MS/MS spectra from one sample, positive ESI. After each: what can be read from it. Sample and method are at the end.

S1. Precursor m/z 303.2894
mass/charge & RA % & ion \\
83.090 & 9 &  \\
89.060 & 39 &  \\
99.113 & 6 &  \\
107.069 & 100 & C4H11O3+ (C14H28 lost) \\
125.075 & 6 &  \\
139.150 & 6 &  \\
141.157 & 12 &  \\
197.230 & 6 &  \\
203.184 & 8 &  \\
205.159 & 7 &  \\
259.243 & 6 &  \\
267.159 & 6 &  \\
267.203 & 5 &  \\
303.288 & 8 & C18H39O3+ (precursor) \\
Assignment: C18H39O3+; most likely C18H38O3 as [M+H]+. No structure assigned. This scan alone may not settle the call. Estimated probability 0.87. Retention 7.5 min.
Possible structures for C18H38O3 [M+H]+ (probability): 2-(2-tetradecoxyethoxy)ethanol, CCCCCCCCCCCCCCOCCOCCO, p=0.41 | other, p=0.59

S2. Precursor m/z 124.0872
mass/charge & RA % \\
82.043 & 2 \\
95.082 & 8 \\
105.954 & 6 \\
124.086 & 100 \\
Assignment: Best ion formula, uncertain: C6H10N3+. This scan alone may not settle the call. Retention 7.5 min.

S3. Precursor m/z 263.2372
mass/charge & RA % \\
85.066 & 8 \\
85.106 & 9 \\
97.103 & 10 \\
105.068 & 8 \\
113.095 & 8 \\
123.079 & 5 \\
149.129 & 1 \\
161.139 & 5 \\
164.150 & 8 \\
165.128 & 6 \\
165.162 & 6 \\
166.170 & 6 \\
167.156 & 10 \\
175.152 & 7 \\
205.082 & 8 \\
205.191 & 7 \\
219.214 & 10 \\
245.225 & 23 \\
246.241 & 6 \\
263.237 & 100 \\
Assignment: Best ion formula, uncertain: C18H31O+. Retention 7.5 min.

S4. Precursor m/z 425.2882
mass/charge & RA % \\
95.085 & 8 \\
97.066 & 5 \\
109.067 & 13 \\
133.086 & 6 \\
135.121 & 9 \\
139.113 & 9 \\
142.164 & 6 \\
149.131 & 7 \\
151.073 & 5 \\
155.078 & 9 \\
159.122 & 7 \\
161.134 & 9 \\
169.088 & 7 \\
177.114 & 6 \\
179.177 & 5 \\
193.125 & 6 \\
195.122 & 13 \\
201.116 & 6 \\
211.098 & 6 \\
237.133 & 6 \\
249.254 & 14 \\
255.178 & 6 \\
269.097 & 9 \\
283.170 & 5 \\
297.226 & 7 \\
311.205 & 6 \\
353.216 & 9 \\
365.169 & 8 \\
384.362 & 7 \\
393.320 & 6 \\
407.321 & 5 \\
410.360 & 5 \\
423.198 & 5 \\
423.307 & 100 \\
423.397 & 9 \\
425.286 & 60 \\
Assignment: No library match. No confident formula. Losses from the precursor: C6H8O6 to 249.254. By mass alone: 97.066 C6H9O+, 95.085 C7H11+. Retention 7.5 min.

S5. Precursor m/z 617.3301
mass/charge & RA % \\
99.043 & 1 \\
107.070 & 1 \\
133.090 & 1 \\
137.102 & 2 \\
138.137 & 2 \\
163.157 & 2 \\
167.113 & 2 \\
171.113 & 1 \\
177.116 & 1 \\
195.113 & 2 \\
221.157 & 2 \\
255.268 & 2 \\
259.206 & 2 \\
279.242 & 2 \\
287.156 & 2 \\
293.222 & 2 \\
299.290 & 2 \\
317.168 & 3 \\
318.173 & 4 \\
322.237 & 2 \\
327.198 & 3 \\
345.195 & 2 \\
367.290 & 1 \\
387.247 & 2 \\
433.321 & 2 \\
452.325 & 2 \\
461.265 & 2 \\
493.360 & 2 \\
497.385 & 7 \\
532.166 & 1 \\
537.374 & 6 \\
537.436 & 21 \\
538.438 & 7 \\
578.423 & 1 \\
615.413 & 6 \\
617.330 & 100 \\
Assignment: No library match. No confident formula. Losses from the precursor: SO3 to 537.374. By mass alone: 107.070 C4H11O3+. Retention 7.5 min.

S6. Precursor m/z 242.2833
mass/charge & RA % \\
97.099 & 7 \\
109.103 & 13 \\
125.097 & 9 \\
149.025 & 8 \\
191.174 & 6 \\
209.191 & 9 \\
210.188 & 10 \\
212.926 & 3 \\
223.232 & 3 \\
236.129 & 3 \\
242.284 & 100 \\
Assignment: Best ion formula, uncertain: C16H36N+. Retention 7.6 min.

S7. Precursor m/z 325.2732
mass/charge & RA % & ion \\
95.084 & 11 & C7H11+ \\
97.101 & 6 & C7H13+ \\
107.924 & 5 &  \\
109.103 & 6 &  \\
119.084 & 5 &  \\
121.096 & 6 &  \\
127.106 & 8 &  \\
141.129 & 17 &  \\
148.120 & 7 &  \\
162.135 & 4 &  \\
169.124 & 12 &  \\
169.158 & 5 & C11H21O+ (C9H16O2 lost) \\
173.129 & 5 &  \\
179.141 & 8 &  \\
183.143 & 20 &  \\
184.138 & 6 &  \\
211.170 & 5 & C13H23O2+ (C7H14O lost) \\
233.143 & 6 &  \\
233.216 & 5 &  \\
243.126 & 4 &  \\
245.238 & 5 &  \\
250.230 & 5 &  \\
251.236 & 19 & C17H31O+ (C3H6O2 lost) \\
254.216 & 4 &  \\
263.227 & 6 &  \\
263.247 & 6 &  \\
279.231 & 100 & C18H31O2+ (C2H6O lost) \\
279.285 & 6 &  \\
280.235 & 22 &  \\
281.233 & 6 &  \\
284.300 & 10 &  \\
286.283 & 5 &  \\
291.281 & 5 &  \\
323.179 & 5 &  \\
323.249 & 9 &  \\
325.272 & 57 & C20H37O3+ (precursor) \\
Assignment: Best ion formula, uncertain: C20H37O3+. Estimated probability 0.84. Retention 7.6 min.

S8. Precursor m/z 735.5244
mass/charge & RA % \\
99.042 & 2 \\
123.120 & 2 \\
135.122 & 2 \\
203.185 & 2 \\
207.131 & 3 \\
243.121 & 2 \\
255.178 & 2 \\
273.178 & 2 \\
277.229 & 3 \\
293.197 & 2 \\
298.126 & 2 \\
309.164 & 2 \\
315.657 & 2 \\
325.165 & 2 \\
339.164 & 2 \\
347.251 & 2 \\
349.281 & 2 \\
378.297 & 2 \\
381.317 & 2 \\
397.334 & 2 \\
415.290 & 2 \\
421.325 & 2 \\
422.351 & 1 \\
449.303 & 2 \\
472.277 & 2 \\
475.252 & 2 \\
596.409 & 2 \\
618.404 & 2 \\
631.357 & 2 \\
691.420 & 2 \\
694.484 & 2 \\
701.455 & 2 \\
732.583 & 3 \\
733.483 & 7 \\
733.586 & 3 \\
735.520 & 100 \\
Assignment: Best ion formula, uncertain: C37H76NaO12+. This ion alone may not settle the call. Retention 7.6 min.

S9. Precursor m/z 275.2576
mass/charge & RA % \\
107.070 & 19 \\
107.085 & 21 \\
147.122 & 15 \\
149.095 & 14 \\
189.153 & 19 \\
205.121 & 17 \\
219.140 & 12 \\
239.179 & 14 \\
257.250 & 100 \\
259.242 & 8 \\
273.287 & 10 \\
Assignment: Best ion formula, uncertain: C16H35O3+. This scan alone may not settle the call. Retention 7.6 min.

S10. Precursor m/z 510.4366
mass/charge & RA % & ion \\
89.044 & 4 &  \\
89.059 & 8 &  \\
99.119 & 4 &  \\
109.069 & 4 &  \\
133.085 & 20 &  \\
143.074 & 4 &  \\
156.103 & 3 &  \\
174.143 & 4 &  \\
177.114 & 11 &  \\
193.090 & 3 &  \\
193.123 & 6 & C12H17O2+ \\
195.122 & 3 &  \\
195.136 & 3 &  \\
196.063 & 3 &  \\
207.103 & 3 &  \\
208.103 & 4 &  \\
209.080 & 4 &  \\
211.131 & 4 & C12H19O3+ \\
216.180 & 4 &  \\
221.139 & 13 &  \\
221.229 & 4 &  \\
231.126 & 4 &  \\
245.150 & 4 &  \\
283.177 & 13 & C12H27O7+ \\
299.258 & 7 &  \\
299.297 & 10 &  \\
339.286 & 4 &  \\
343.324 & 9 &  \\
355.260 & 3 &  \\
449.341 & 5 &  \\
449.386 & 16 & C25H53O6+ (C2H7NO lost) \\
452.339 & 4 &  \\
475.397 & 4 &  \\
493.406 & 100 & C27H57O7+ (NH3 lost) \\
494.413 & 24 &  \\
510.435 & 92 & C27H60NO7+ (precursor) \\
Assignment: Tentatively CCCCCCCCCCCCCCCOCCOCCOCCOCCOCCOCCO or a related isomer (C27H56O7, [M+NH4]+). Likely class: Organooxygen compounds. Estimated probability 0.58. Retention 7.7 min.
Possible structures for C27H56O7 [M+NH4]+ (probability): CCCCCCCCCCCCCCCOCCOCCOCCOCCOCCOCCO, p=0.58 | other, p=0.42

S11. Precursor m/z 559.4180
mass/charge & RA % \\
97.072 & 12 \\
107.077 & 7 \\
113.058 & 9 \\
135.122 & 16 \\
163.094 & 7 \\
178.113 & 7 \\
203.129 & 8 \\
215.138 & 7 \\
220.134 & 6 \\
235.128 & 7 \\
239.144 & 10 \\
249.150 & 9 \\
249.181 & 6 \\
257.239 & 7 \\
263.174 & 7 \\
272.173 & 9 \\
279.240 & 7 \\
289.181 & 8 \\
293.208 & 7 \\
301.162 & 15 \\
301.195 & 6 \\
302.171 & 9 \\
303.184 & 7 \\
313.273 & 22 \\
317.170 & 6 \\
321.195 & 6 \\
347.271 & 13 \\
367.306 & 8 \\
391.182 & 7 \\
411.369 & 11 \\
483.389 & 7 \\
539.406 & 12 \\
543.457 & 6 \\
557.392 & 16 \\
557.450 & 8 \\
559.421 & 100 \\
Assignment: Ion formula C29H60NaO8+; adduct and structure open. This ion alone may not settle the call. Retention 7.7 min.

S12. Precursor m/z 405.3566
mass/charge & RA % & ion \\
83.089 & 5 &  \\
89.060 & 10 &  \\
93.070 & 3 &  \\
95.049 & 3 &  \\
107.072 & 3 &  \\
109.063 & 4 & C7H9O+ \\
133.085 & 42 &  \\
151.097 & 4 &  \\
169.091 & 4 &  \\
171.113 & 4 &  \\
177.113 & 15 &  \\
195.122 & 94 & C8H19O5+ \\
196.123 & 11 &  \\
211.242 & 8 & C15H31+ (C8H18O5 lost) \\
229.204 & 4 &  \\
231.074 & 3 &  \\
299.295 & 7 & C19H39O2+ (C4H10O3 lost) \\
405.358 & 100 & C23H49O5+ (precursor) \\
Assignment: Tentatively 2-[2-[2-(2-pentadecoxyethoxy)ethoxy]ethoxy]ethanol, CCCCCCCCCCCCCCCOCCOCCOCCOCCO or a related isomer (C23H48O5, [M+H]+). Likely class: Organooxygen compounds. Estimated probability 0.64. Retention 7.8 min.
Possible structures for C23H48O5 [M+H]+ (probability): 2-[2-[2-(2-pentadecoxyethoxy)ethoxy]ethoxy]ethanol, CCCCCCCCCCCCCCCOCCOCCOCCOCCO, p=0.64 | other, p=0.36

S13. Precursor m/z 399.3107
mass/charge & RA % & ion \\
97.064 & 43 & C6H9O+ \\
101.095 & 5 & C6H13O+ \\
109.064 & 5 & C7H9O+ \\
109.101 & 5 & C8H13+ \\
115.075 & 6 & C6H11O2+ \\
123.085 & 4 &  \\
125.060 & 100 & C7H9O2+ \\
135.127 & 7 &  \\
137.129 & 6 &  \\
143.071 & 63 & C7H11O3+ \\
144.074 & 16 &  \\
177.161 & 5 &  \\
181.118 & 4 &  \\
191.185 & 4 &  \\
196.134 & 4 &  \\
199.074 & 4 &  \\
203.107 & 4 & C13H15O2+ (C10H28O3 lost) \\
204.185 & 5 &  \\
239.240 & 53 &  \\
240.235 & 4 &  \\
257.244 & 4 &  \\
263.238 & 4 &  \\
267.265 & 5 &  \\
277.214 & 5 &  \\
291.238 & 4 &  \\
296.295 & 14 &  \\
321.317 & 4 &  \\
335.235 & 5 &  \\
343.270 & 5 &  \\
379.309 & 4 &  \\
381.307 & 11 &  \\
382.302 & 7 &  \\
383.319 & 7 &  \\
383.355 & 4 &  \\
397.302 & 10 &  \\
397.330 & 14 &  \\
Assignment: Best ion formula, uncertain: C23H43O5+. This scan alone may not settle the call. Estimated probability 0.87. Retention 7.8 min.

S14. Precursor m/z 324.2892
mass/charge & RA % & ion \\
83.083 & 6 &  \\
97.101 & 12 & C7H13+ \\
101.058 & 6 &  \\
107.086 & 10 & C8H11+ \\
111.118 & 6 &  \\
115.076 & 10 & C6H11O2+ \\
121.103 & 12 &  \\
125.096 & 9 & C8H13O+ (C12H25NO lost) \\
125.138 & 7 &  \\
129.091 & 5 & C7H13O2+ (C13H25N lost) \\
135.118 & 11 & C10H15+ (C10H23NO2 lost) \\
137.134 & 6 & C10H17+ (C10H21NO2 lost) \\
143.105 & 5 &  \\
149.132 & 17 & C11H17+ (C9H21NO2 lost) \\
153.128 & 8 & C10H17O+ (C10H21NO lost) \\
157.131 & 10 &  \\
163.149 & 11 & C12H19+ (C8H19NO2 lost) \\
165.164 & 6 & C12H21+ (C8H17NO2 lost) \\
167.143 & 11 & C11H19O+ (C9H19NO lost) \\
171.137 & 10 & C10H19O2+ (C10H19N lost) \\
177.165 & 13 &  \\
181.159 & 5 & C12H21O+ (C8H17NO lost) \\
185.152 & 12 & C11H21O2+ (C9H17N lost) \\
191.180 & 12 & C14H23+ (C6H15NO2 lost) \\
195.173 & 16 & C13H23O+ (C7H15NO lost) \\
199.171 & 7 &  \\
205.199 & 5 &  \\
213.188 & 8 &  \\
227.202 & 5 & C14H27O2+ (C6H11N lost) \\
241.212 & 5 &  \\
247.241 & 45 & C18H31+ (C2H7NO2 lost) \\
248.240 & 6 &  \\
265.254 & 100 & C18H33O+ (C2H5NO lost) \\
266.256 & 17 &  \\
283.263 & 64 & C18H35O2+ (C2H3N lost) \\
284.293 & 32 &  \\
Assignment: Best ion formula, uncertain: C20H38NO2+. Estimated probability 0.64. Retention 7.8 min.

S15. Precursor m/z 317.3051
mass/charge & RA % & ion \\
85.102 & 14 & C6H13+ \\
89.060 & 35 &  \\
107.071 & 100 & C4H11O3+ \\
137.126 & 4 &  \\
149.058 & 4 &  \\
150.063 & 5 &  \\
197.140 & 5 &  \\
207.181 & 4 &  \\
211.239 & 5 &  \\
211.252 & 5 &  \\
255.265 & 4 &  \\
257.092 & 4 &  \\
301.169 & 4 &  \\
315.236 & 4 &  \\
315.268 & 5 &  \\
317.301 & 20 &  \\
Assignment: Best ion formula, uncertain: C19H41O3+. This scan alone may not settle the call. Estimated probability 0.71. Retention 7.8 min.
Possible structures for C19H40O3 [M+H]+ (probability): 2-methoxy-3-pentadecoxypropan-1-ol, CCCCCCCCCCCCCCCOCC(CO)OC, p=0.09 | 2-(2-pentadecoxyethoxy)ethanol, CCCCCCCCCCCCCCCOCCOCCO, p=0.05 | other, p=0.86

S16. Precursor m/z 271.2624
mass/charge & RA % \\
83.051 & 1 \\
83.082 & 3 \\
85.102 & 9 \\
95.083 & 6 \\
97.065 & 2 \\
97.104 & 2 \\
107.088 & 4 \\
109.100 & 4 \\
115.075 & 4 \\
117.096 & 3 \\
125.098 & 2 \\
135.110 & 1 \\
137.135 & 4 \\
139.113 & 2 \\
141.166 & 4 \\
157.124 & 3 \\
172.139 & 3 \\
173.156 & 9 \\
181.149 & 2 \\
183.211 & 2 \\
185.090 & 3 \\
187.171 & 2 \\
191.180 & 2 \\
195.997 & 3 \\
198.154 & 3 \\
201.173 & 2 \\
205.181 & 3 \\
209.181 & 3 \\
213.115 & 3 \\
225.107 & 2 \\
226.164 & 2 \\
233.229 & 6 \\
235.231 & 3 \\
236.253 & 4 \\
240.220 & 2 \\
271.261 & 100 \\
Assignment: Best ion formula, uncertain: C17H35O2+. Retention 7.8 min.

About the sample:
Source: Homo sapiens
Instrument: maXis
Preparation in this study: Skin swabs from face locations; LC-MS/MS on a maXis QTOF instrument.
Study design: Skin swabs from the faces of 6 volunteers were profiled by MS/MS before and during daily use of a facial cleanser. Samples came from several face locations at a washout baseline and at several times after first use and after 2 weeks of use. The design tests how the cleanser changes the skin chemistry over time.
This injection: time: day 14, 24 hours after use; material: facial skin swab; treatment: Colgate facial cleanser
Study: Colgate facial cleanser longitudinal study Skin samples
